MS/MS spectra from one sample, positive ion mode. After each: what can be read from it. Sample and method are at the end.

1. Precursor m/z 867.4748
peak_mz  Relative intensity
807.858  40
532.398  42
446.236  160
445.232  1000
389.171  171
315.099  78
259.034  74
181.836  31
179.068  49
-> Main product ions: 445.232 C20H39NaO7P+, 259.034 C8H13NaO6P+, 179.068 C8H12NaO3+. Ion formula probably C40H78NaO14P2+. Estimated probability 0.73. Eluted at 7.3 min.

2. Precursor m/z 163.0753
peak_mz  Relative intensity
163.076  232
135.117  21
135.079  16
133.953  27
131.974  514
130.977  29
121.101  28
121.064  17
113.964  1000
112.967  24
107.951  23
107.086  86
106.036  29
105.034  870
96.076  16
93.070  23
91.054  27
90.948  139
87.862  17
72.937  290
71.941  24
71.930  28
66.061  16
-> Fragments: 107.086 C8H11+, 105.034 C7H5O+. Composition C10H11O2+; not identified further. Some main peaks are unassigned, so the spectrum may be mixed. Eluted at 7.5 min.

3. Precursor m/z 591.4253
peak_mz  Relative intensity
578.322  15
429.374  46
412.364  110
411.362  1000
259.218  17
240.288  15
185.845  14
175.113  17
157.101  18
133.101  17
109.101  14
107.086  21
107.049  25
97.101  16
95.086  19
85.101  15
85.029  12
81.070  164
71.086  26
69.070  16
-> Assigned ions: 429.374 C29H49O2+, 411.362 C29H47O+, 81.070 C6H9+. [M+H]+ of C35H58O7; a weak lead is CCC(CCC(C)C1CCC2C3C(=O)C=C4CC(OC5OC(CO)C(O)C(O)C5O)CCC4(C)C3CCC12C)C(C)C or something close to it. Estimated probability 0.66. Eluted at 7.7 min.
Chance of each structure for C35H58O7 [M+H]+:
  CCC(CCC(C)C1CCC2C3C(=O)C=C4CC(OC5OC(CO)C(O)C(O)C5O)CCC4(C)C3CCC12C)C(C)C: 66%
  not listed: 34%

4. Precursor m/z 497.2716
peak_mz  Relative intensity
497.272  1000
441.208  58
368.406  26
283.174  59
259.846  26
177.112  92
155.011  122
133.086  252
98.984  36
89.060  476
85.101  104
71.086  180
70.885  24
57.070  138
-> Main product ions: 133.086 C6H13O3+, 89.060 C4H9O2+, 71.086 C5H11+. Ion C24H42NaO9+, likely [M+Na]+ of C24H42O9; structure open. Estimated probability 0.88. Eluted at 7.5 min.

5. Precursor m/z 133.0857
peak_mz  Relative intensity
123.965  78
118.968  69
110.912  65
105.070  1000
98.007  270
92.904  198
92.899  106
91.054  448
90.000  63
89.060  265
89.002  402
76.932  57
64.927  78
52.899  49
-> Ion formula probably C6H13O3+. May be an in-source fragment. Some main peaks are unassigned, so the spectrum may be mixed. Eluted at 7.4 min.

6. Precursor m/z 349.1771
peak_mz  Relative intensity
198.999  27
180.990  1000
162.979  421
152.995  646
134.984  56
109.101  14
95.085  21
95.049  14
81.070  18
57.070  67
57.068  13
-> Ion formula probably C16H30O6P+. This ion alone may not settle the call. Estimated probability 0.90. Eluted at 7.3 min.

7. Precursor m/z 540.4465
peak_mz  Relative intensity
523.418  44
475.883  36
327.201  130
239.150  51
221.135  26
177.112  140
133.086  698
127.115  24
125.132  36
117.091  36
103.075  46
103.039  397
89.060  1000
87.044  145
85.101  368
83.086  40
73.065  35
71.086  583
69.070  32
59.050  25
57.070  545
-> [M+NH4]+ of C28H58O8; a weak lead is CCCCCCCCCCCCCCOCCOCCOCCOCCOCCOCCOCCO or something close to it. Estimated probability 0.52. Eluted at 7.3 min.
Chance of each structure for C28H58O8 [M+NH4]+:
  CCCCCCCCCCCCCCOCCOCCOCCOCCOCCOCCOCCO: 44%
  not listed: 56%

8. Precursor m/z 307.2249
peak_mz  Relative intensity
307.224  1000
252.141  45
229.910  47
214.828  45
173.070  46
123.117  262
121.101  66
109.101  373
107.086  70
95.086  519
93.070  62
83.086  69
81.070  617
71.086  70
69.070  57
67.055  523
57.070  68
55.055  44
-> Ion formula probably C17H32NaO3+. This ion alone may not settle the call. Estimated probability 0.83. Eluted at 7.4 min.

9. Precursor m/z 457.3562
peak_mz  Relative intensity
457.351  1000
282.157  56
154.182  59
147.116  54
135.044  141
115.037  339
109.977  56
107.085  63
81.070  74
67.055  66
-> Small ions: 147.116 C11H15+, 107.085 C8H11+, 81.070 C6H9+, 67.055 C5H7+. Eluted at 7.5 min.

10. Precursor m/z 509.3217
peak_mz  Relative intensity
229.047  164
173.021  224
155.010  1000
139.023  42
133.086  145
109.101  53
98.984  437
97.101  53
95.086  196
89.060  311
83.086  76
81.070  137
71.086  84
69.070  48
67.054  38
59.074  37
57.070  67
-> Assigned ions: 155.010 C3H8O5P+, 98.984 H4O4P+, 89.060 C4H9O2+. A weak lead: LPG O-19:2, C25H49O8P, [M+H]+. Estimated probability 0.56. Eluted at 7.4 min.

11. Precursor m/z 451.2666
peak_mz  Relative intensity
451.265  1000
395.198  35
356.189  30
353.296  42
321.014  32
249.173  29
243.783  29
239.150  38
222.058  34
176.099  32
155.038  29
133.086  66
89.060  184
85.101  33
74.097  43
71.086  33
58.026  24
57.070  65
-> Small ions: 133.086 C6H13O3+, 89.060 C4H9O2+, 74.097 C4H12N+, 71.086 C5H11+, 57.070 C4H9+. Often a marker: 133.086 (polyethylene glycol unit), 89.060 (polyethylene glycol unit); isomers are possible. Eluted at 7.4 min.

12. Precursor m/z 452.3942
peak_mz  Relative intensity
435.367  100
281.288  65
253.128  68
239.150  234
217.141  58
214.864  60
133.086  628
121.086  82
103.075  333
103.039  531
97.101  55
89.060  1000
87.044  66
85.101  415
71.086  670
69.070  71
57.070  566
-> Assigned ions: 103.039 C4H7O3+, 85.101 C6H13+, 71.086 C5H11+, 57.070 C4H9+. [M+NH4]+ of C24H50O6; a weak lead is CCCCCCCCCCCCCCOCCOCCOCCOCCOCCO or something close to it. Estimated probability 0.55. Eluted at 7.3 min.
Chance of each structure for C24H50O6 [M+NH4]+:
  CCCCCCCCCCCCCCOCCOCCOCCOCCOCCO: 55%
  not listed: 45%

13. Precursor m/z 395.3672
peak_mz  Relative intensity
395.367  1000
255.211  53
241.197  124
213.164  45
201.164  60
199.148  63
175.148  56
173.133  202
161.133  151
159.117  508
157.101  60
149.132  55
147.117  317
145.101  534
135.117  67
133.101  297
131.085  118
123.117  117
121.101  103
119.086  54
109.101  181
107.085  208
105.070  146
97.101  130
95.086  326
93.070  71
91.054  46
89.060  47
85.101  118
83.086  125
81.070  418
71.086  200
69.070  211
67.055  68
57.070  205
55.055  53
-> Main product ions: 159.117 C12H15+, 145.101 C11H13+, 81.070 C6H9+. Ion C29H47+, likely [M+H-2H2O]+ of C29H50O2; structure open. Estimated probability 0.86. Eluted at 7.5 min.

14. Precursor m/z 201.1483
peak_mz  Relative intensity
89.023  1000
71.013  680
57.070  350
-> Peaks explained: 89.023 C3H5O3+, 71.013 C3H3O2+. Ion C11H21O3+, likely [M+H]+ of C11H20O3; structure open. Estimated probability 0.88. Eluted at 7.2 min.
Chance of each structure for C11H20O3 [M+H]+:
  octyl 3-oxopropanoate, CCCCCCCCOC(=O)CC=O: 11%
  butyl 3-butoxyprop-2-enoate, CCCCOC=CC(=O)OCCCC: 9%
  not listed: 80%

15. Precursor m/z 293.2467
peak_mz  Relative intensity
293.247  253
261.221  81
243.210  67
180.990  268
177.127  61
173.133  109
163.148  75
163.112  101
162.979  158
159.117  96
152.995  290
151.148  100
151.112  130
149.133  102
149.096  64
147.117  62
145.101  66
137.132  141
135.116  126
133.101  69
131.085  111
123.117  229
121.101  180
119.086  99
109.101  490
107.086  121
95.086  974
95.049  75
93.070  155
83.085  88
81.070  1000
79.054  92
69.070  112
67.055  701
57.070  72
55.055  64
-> Peaks explained: 95.086 C7H11+, 81.070 C6H9+. A weak lead: FA 18:3 methyl ester, C19H32O2, [M+H]+. Estimated probability 0.84. Eluted at 7.3 min.

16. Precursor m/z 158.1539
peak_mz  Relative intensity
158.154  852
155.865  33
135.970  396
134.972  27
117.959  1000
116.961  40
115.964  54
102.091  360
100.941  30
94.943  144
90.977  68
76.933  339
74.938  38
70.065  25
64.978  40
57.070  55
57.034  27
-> Assigned ions: 102.091 C5H12NO+, 57.070 C4H9+. Ion formula probably C9H20NO+. Some main peaks are unassigned, so the spectrum may be mixed. Eluted at 7.7 min.

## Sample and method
Organism: Homo sapiens
Instrument: Q Exactive
Time: visit 1
Material: stool
Treatment: sleep restriction/sleep loss
Method: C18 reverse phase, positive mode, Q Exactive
Extract: ethanol-water (9:1)
Study: ONR Primary - Stool
Tags: metabolomics, GNPS, Humans, Sleep
Accession: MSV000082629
